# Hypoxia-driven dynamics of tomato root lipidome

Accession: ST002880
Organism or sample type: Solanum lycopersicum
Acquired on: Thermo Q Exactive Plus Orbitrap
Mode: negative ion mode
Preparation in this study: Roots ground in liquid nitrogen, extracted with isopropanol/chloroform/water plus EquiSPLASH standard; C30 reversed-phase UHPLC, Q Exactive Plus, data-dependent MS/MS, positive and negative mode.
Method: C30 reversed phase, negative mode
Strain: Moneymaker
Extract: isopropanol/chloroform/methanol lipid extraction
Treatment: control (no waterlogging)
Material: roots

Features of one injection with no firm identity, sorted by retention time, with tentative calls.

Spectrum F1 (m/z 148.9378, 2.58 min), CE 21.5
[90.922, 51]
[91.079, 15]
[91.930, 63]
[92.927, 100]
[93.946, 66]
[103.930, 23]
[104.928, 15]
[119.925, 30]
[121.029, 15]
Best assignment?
Reads as inorganic or metal-containing ion. Estimated probability 0.80. The spectrum may be mixed.

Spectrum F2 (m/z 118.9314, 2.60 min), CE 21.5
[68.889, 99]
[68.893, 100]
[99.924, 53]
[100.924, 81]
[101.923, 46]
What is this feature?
Reads as inorganic or metal-containing ion. Estimated probability 0.65. The spectrum may be mixed.

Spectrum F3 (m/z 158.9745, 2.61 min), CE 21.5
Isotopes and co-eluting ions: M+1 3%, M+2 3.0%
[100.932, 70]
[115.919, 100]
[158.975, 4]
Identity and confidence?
Reads as inorganic or metal-containing ion. Estimated probability 0.80.

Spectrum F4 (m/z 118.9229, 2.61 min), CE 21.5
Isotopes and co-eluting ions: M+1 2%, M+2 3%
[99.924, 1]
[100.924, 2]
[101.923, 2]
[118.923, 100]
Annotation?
Reads as inorganic or metal-containing ion. Estimated probability 0.80.

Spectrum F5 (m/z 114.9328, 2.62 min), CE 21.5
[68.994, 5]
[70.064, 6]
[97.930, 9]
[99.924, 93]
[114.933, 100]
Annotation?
Reads as inorganic or metal-containing ion. This scan alone may not settle the call. Estimated probability 0.78.

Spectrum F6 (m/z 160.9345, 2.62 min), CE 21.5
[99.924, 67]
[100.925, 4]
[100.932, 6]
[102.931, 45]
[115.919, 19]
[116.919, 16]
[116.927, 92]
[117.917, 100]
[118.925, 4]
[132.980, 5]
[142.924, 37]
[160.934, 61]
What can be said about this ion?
Reads as inorganic or metal-containing ion. Estimated probability 0.80. The spectrum may be mixed.

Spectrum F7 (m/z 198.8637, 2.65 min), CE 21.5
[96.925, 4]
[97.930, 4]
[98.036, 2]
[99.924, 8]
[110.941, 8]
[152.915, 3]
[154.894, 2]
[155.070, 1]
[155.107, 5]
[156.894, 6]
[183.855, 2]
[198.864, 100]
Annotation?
Reads as inorganic or metal-containing ion. Estimated probability 0.80. The spectrum may be mixed.

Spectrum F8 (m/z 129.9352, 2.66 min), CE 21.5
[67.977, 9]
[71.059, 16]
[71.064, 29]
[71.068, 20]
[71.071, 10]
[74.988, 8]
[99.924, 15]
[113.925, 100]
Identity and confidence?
Reads as inorganic or metal-containing ion. This scan alone may not settle the call. Estimated probability 0.78.

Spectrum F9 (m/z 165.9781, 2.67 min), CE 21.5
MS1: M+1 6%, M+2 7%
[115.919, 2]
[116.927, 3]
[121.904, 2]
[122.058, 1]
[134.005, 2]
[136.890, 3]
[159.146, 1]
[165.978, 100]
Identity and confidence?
Reads as inorganic or metal-containing ion. Estimated probability 0.80.

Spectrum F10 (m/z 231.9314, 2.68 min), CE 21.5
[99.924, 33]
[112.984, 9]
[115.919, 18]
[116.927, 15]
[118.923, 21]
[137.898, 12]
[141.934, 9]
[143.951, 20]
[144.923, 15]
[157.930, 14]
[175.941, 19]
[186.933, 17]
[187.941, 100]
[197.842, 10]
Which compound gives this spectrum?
Reads as inorganic or metal-containing ion. Estimated probability 0.80.

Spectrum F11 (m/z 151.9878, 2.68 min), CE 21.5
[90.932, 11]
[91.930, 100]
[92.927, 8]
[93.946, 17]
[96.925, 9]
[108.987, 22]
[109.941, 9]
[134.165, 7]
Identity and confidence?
Reads as inorganic or metal-containing ion. Estimated probability 0.80.

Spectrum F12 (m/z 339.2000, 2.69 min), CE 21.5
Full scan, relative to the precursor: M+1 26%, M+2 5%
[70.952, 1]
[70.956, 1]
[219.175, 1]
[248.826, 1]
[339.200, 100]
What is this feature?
Tentative composition C19H31O3S-. This scan alone may not settle the call.

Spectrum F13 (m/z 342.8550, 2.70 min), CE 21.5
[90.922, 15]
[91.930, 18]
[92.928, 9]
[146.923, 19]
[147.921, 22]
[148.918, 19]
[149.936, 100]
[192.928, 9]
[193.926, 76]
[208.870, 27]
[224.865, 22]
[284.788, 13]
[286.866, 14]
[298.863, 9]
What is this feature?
Reads as inorganic or metal-containing ion. Estimated probability 0.80.

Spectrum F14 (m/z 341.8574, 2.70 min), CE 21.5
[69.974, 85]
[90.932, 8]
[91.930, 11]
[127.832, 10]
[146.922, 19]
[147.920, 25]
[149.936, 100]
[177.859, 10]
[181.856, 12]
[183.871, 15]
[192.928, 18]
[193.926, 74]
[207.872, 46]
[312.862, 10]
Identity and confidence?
Reads as inorganic or metal-containing ion. Estimated probability 0.80.

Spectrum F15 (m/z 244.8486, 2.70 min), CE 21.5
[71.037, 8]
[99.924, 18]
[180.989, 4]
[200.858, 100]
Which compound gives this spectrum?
Reads as inorganic or metal-containing ion. This scan alone may not settle the call. Estimated probability 0.78.

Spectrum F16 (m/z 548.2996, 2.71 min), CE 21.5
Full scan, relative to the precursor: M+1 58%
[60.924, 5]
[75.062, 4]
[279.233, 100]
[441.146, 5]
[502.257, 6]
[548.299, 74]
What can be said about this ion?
Ranked ion formulas (unconfirmed): C26H47NO9P-, score 0.80. If right, neutral C26H48NO9P, [M-H]-. Assuming C26H47NO9P-: peaks explained: 502.257 C24H41NO8P-, 279.233 C18H31O2-. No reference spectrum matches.

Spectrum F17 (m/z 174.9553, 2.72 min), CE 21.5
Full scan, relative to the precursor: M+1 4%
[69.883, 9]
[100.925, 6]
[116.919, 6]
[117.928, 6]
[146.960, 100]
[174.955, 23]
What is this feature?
Reads as inorganic or metal-containing ion. Estimated probability 0.80.

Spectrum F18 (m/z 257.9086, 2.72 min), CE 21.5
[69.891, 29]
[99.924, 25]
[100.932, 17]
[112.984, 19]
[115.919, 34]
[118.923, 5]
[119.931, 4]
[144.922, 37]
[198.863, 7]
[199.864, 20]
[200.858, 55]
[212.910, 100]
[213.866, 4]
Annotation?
Reads as inorganic or metal-containing ion. Estimated probability 0.80.

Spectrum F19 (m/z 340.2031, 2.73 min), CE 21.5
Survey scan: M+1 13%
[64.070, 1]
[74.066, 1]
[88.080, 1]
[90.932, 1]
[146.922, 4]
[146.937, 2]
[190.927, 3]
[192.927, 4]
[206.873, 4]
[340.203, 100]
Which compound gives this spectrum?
Tentative composition C19H31O3S-. What was isolated is the M+1 isotope of that ion.

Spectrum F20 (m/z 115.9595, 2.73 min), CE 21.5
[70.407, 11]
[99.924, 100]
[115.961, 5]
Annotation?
Reads as inorganic or metal-containing ion. This scan alone may not settle the call. Estimated probability 0.78. The spectrum may be mixed.

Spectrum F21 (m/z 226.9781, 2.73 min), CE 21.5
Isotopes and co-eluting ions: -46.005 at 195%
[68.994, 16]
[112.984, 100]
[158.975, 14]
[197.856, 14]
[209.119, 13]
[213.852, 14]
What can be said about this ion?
Reads as inorganic or metal-containing ion. This scan alone may not settle the call. Estimated probability 0.78.

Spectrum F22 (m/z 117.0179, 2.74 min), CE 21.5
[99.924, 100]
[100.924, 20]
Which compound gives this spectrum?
Reads as inorganic or metal-containing ion. This scan alone may not settle the call. Estimated probability 0.78. The spectrum may be mixed.

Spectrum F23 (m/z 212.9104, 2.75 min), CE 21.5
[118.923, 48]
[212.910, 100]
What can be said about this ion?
Reads as inorganic or metal-containing ion. Estimated probability 0.80.

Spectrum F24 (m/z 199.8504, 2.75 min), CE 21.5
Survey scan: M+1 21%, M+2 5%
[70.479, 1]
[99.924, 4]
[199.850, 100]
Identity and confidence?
Reads as inorganic or metal-containing ion. This scan alone may not settle the call. Estimated probability 0.78.

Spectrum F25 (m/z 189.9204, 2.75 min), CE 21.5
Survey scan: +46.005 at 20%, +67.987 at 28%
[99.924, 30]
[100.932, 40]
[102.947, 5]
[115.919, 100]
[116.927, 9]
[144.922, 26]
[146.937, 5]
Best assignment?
Reads as inorganic or metal-containing ion. Estimated probability 0.80.

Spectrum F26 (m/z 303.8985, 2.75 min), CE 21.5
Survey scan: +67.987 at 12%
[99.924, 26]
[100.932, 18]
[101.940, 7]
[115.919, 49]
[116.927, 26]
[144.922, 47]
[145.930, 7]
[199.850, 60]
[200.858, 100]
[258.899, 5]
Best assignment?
Reads as inorganic or metal-containing ion. Estimated probability 0.80.

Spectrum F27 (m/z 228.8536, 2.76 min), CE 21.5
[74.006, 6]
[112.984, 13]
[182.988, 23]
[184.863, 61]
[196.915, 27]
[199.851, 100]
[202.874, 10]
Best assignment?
Reads as inorganic or metal-containing ion. Estimated probability 0.80.

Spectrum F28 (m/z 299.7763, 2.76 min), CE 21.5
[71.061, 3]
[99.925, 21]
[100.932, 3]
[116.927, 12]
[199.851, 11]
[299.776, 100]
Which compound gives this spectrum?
Reads as inorganic or metal-containing ion. Estimated probability 0.80. The spectrum may be mixed.

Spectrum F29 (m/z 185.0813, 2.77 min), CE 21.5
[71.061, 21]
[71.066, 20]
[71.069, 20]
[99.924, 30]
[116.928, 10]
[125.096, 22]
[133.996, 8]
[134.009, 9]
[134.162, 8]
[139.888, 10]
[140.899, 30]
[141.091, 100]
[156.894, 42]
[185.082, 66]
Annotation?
Losses from the precursor: CO2 to 141.091. Formula: undetermined. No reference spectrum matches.
